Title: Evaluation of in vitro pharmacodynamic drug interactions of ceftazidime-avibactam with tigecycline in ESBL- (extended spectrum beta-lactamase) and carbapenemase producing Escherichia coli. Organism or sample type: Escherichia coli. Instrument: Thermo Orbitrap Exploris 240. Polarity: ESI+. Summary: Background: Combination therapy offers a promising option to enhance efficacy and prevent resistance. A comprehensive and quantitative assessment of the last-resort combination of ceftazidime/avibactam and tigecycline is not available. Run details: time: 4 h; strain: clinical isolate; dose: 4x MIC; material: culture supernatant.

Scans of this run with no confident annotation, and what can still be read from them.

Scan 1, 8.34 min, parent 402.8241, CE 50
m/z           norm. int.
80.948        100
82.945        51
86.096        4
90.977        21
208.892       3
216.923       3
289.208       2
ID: Likely inorganic or metal-containing ion. This scan alone may not settle the call.

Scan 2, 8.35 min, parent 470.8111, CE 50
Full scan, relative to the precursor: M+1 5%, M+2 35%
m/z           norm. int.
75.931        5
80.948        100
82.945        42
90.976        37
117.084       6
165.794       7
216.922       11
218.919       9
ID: Likely inorganic or metal-containing ion.

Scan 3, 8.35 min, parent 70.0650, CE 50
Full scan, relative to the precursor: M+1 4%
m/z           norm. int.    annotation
41.038        1             C3H5+ (loss of CH3N)
43.054        1             C3H7+ (loss of HCN)
68.049        1
70.065        100           precursor
ID: Ion formula C4H8N+; adduct and structure open. May be an in-source fragment.

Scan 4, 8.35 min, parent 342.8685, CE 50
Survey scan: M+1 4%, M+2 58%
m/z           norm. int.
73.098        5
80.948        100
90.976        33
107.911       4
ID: Probably not a sample metabolite as such: salt cluster ion, C3H3O6Cl2Na6+.

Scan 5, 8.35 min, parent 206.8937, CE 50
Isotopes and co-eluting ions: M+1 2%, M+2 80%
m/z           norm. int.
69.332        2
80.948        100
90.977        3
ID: Probably not a sample metabolite as such: salt cluster ion, CHO2Cl2Na4+.

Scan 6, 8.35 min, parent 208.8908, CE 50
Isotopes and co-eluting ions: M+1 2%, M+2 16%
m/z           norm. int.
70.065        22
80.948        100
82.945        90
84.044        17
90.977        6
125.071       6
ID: Unassigned.

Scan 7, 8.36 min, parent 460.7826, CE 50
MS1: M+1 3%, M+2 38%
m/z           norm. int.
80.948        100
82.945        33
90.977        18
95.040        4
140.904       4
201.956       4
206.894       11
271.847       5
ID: Likely inorganic or metal-containing ion. This scan alone may not settle the call.

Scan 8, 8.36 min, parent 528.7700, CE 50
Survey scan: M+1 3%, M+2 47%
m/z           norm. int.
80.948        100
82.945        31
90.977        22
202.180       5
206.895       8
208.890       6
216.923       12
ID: Likely inorganic or metal-containing ion.

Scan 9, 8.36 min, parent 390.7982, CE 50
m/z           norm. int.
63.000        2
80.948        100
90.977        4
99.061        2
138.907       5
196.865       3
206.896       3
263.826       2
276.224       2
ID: Likely inorganic or metal-containing ion.

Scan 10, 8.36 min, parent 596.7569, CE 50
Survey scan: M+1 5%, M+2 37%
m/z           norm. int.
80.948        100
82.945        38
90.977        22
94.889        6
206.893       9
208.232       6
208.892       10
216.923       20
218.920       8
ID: Likely inorganic or metal-containing ion.

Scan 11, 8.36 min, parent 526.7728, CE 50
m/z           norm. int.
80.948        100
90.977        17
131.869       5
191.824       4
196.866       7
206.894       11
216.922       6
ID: Likely inorganic or metal-containing ion.

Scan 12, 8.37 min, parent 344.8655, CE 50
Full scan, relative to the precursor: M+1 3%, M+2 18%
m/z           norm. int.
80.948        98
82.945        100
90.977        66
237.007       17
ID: Likely inorganic or metal-containing ion.

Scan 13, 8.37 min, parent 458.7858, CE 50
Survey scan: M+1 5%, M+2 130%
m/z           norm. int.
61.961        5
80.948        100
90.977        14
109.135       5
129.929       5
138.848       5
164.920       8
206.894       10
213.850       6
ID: Likely inorganic or metal-containing ion.

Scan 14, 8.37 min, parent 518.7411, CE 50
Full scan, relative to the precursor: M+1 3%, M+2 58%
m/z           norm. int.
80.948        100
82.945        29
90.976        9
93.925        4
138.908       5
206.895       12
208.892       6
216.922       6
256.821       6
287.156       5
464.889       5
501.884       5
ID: Likely inorganic or metal-containing ion.

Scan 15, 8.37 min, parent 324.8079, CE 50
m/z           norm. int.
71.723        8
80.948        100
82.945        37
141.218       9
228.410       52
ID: Likely inorganic or metal-containing ion.

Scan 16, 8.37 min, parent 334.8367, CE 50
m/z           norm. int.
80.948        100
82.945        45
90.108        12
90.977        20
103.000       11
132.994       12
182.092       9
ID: Likely inorganic or metal-containing ion. This scan alone may not settle the call.

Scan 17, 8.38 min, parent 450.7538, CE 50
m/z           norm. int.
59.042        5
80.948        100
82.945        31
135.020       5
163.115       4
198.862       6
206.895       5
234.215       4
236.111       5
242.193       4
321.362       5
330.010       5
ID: Likely inorganic or metal-containing ion.

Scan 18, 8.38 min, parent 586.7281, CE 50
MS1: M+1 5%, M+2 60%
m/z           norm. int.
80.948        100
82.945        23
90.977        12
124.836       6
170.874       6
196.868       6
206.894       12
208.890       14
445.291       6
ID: Likely inorganic or metal-containing ion.

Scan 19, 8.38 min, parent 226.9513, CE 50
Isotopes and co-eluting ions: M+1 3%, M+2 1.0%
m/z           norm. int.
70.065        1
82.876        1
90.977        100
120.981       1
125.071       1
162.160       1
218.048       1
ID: Likely inorganic or metal-containing ion.

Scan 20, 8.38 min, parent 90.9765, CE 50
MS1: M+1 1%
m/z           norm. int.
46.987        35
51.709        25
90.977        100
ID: Likely inorganic or metal-containing ion. This scan alone may not settle the call.

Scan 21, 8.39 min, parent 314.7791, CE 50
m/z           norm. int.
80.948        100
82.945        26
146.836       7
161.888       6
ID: Likely inorganic or metal-containing ion.

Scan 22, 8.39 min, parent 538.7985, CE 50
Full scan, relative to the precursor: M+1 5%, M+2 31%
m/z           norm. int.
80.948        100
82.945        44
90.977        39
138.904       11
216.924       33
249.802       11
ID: Likely inorganic or metal-containing ion.

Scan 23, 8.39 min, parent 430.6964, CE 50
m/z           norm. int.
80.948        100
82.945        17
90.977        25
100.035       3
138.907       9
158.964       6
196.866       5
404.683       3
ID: Likely inorganic or metal-containing ion.

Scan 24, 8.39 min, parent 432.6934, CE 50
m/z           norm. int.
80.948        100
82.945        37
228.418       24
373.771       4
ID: Likely inorganic or metal-containing ion. This scan alone may not settle the call.

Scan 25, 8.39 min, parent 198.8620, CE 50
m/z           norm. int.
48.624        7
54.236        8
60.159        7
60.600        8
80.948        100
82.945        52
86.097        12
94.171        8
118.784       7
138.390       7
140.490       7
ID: Likely inorganic or metal-containing ion. This scan alone may not settle the call.

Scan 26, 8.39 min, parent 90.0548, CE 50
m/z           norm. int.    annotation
44.049        100           C2H6N+ (loss of CH2O2)
45.297        4
56.895        4
69.459        3
72.707        3
90.055        7             precursor
ID: Ion formula C3H8NO2+; adduct and structure open. This scan alone may not settle the call.
Possible structures for C3H7NO2 [M+H]+ (probability): Alanine, CC(N)C(=O)O 0.10; beta-Alanine, NCCC(=O)O 0.04; Sarcosine, CNCC(=O)O 0.04; not listed 0.82

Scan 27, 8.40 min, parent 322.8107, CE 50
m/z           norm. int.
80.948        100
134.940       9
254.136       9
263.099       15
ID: Likely inorganic or metal-containing ion.

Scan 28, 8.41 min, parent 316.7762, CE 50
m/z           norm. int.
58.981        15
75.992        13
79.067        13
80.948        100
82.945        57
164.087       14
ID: Likely inorganic or metal-containing ion.

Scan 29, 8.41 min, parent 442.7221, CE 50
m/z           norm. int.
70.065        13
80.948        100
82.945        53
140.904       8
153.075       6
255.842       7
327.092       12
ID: Likely inorganic or metal-containing ion.
